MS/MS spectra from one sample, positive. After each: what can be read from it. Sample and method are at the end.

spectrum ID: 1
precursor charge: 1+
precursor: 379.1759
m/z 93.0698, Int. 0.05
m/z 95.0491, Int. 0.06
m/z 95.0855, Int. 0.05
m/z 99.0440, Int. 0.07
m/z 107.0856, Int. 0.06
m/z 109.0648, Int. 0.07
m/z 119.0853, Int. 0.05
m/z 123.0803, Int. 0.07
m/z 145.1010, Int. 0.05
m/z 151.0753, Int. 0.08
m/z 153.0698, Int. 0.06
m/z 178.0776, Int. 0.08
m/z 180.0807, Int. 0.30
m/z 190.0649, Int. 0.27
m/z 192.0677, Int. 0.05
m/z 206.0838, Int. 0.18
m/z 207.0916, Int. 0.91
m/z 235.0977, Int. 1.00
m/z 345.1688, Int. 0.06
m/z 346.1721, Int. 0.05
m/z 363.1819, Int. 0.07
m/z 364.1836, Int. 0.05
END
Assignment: Composition C20H27O7+; not identified further. This scan alone may not settle the call. Some main peaks are unassigned, so the spectrum may be mixed. tR 6.6 min.

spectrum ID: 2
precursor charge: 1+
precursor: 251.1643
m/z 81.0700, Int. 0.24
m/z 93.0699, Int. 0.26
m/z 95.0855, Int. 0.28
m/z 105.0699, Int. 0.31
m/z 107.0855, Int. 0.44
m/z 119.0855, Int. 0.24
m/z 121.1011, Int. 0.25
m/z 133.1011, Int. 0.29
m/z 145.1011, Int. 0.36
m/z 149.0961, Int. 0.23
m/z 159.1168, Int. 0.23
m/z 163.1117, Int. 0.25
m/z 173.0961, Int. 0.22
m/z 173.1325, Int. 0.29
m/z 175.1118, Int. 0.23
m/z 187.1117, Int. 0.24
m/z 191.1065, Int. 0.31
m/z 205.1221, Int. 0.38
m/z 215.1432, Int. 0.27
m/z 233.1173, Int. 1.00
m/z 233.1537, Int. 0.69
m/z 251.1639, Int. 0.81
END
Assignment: Composition C15H23O3+; not identified further. tR 6.6 min.
Peak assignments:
- 81.0700 C6H9+
- 93.0699 C7H9+
- 95.0855 C7H11+
- 105.0699 C8H9+
- 107.0855 C8H11+
- 119.0855 C9H11+
- 133.1011 C10H13+
- 145.1011 C11H13+
- 149.0961 C10H13O+
- 159.1168 C12H15+ (C3H8O3 lost)
- 163.1117 C11H15O+ (C4H8O2 lost)
- 173.0961 C12H13O+ (C3H10O2 lost)
- 173.1325 C13H17+ (C2H6O3 lost)
- 175.1118 C12H15O+ (C3H8O2 lost)
- 187.1117 C13H15O+ (C2H8O2 lost)
- 191.1065 C12H15O2+ (C3H8O lost)
- 205.1221 C13H17O2+ (C2H6O lost)
- 215.1432 C15H19O+ (2 H2O lost)
- 233.1537 C15H21O2+ (H2O lost)
- 251.1639 C15H23O3+ (precursor)

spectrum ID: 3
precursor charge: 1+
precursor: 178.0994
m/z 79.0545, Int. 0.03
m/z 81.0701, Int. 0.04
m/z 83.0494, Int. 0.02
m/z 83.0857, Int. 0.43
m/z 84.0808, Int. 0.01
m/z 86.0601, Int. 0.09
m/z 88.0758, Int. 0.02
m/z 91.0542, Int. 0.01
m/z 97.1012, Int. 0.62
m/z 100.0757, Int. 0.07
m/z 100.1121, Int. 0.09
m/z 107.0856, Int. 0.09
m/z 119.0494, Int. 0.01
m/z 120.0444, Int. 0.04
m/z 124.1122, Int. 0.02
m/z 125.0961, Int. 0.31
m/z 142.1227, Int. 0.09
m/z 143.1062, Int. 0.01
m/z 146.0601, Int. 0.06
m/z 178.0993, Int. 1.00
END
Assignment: [M+H]+ of C8H16ClNO; best candidate, uncertain: 8-chlorooctanamide, NC(=O)CCCCCCCCl. Likely class: Fatty Acyls. tR 6.7 min.
Candidates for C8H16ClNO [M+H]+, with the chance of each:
- 8-chlorooctanamide, NC(=O)CCCCCCCCl, p=64%
- other, p=36%
Peak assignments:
- 79.0545 C6H7+ (C2H10ClNO lost)
- 81.0701 C6H9+ (C2H8ClNO lost)
- 83.0857 C6H11+ (C2H6ClNO lost)
- 86.0601 C4H8NO+ (C4H9Cl lost)
- 97.1012 C7H13+ (CH4ClNO lost)
- 100.0757 C5H10NO+ (C3H7Cl lost)
- 100.1121 C6H14N+ (C2H3ClO lost)
- 142.1227 C8H16NO+ (HCl lost)
- 178.0993 C8H17ClNO+ (precursor)

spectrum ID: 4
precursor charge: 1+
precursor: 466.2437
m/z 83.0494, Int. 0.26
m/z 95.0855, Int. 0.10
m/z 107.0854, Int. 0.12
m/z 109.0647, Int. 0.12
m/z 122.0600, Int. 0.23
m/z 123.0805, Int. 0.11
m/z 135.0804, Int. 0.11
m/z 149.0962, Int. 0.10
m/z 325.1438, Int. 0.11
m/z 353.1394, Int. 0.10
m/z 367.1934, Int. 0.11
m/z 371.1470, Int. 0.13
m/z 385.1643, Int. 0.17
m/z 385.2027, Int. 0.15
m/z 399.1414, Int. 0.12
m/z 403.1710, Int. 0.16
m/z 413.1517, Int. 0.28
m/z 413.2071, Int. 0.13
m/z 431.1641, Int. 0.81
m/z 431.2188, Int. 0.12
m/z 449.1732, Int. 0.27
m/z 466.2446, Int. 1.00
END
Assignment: Ion formula probably C24H36NO8+. This scan alone may not settle the call. tR 6.7 min.

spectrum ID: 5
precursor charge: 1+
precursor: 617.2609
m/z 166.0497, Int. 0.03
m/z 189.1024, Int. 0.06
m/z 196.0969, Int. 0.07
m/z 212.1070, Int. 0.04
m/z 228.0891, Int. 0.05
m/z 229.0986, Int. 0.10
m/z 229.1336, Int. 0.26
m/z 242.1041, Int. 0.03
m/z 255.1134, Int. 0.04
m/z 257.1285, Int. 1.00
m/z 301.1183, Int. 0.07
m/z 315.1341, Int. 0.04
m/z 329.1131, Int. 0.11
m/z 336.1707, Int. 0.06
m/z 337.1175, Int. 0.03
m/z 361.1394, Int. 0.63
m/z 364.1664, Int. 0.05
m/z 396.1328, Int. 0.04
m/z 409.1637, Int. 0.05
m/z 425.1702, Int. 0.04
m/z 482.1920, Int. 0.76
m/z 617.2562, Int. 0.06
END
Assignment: Likely formula C33H36N4O8 ([M+H]+, ion C33H37N4O8+). Likely class: Tetrapyrroles and derivatives. tR 6.7 min.
Peak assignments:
- 189.1024 C11H13N2O+
- 196.0969 C10H14NO3+
- 229.1336 C14H17N2O+
- 255.1134 C15H15N2O2+
- 257.1285 C15H17N2O2+
- 301.1183 C16H17N2O4+
- 329.1131 C17H17N2O5+
- 336.1707 C20H22N3O2+
- 361.1394 C18H21N2O6+
- 364.1664 C21H22N3O3+
- 409.1637 C24H25O6+
- 425.1702 C23H25N2O6+
- 482.1920 C25H28N3O7+
- 617.2562 C33H37N4O8+ (precursor)

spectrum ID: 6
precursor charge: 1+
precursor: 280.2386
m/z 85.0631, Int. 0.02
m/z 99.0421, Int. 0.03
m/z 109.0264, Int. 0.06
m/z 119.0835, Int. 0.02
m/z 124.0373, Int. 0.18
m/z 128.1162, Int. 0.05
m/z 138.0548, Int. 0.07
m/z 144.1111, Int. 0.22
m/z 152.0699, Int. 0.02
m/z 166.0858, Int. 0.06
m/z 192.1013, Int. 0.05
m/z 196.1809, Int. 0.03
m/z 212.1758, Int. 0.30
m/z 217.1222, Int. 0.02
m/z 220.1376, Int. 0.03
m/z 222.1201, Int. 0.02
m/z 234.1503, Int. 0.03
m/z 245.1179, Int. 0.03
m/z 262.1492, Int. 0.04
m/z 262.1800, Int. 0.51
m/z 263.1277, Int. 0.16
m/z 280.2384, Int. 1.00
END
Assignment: Mass differences fit C5H8 to 212.1758. No formula scored well. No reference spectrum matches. tR 6.7 min.

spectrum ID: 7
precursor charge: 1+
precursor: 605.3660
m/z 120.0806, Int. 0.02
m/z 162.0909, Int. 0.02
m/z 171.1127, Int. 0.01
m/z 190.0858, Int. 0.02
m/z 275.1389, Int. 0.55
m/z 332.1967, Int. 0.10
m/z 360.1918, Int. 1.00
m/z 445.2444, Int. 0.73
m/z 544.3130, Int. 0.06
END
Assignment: Ion formula probably C30H49N6O7+. tR 6.8 min.
Peak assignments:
- 275.1389 C15H19N2O3+
- 332.1967 C18H26N3O3+
- 360.1918 C19H26N3O4+
- 445.2444 C23H33N4O5+
- 544.3130 C28H42N5O6+ (C2H7NO lost)

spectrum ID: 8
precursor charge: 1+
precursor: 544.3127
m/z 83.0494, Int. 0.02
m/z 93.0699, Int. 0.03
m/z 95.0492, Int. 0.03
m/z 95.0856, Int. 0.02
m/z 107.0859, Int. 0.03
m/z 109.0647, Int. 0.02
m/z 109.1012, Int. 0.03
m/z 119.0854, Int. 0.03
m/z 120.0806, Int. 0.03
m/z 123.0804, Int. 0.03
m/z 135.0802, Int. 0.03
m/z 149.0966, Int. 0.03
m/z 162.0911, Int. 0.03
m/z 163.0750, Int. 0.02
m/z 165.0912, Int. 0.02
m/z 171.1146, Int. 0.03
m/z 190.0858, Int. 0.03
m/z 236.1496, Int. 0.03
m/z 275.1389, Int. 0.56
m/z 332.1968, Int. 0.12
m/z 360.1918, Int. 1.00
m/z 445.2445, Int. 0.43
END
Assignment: No formula scored well. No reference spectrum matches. tR 6.8 min.

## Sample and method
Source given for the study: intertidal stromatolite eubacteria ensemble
MS platform: Q Exactive
Run details: site: S10; extract: methanol (100%); method: C18 reverse phase, positive ESI, Q Exactive; setting: stromatolite barrage pool; material: pool water (dissolved organic matter)
Dataset: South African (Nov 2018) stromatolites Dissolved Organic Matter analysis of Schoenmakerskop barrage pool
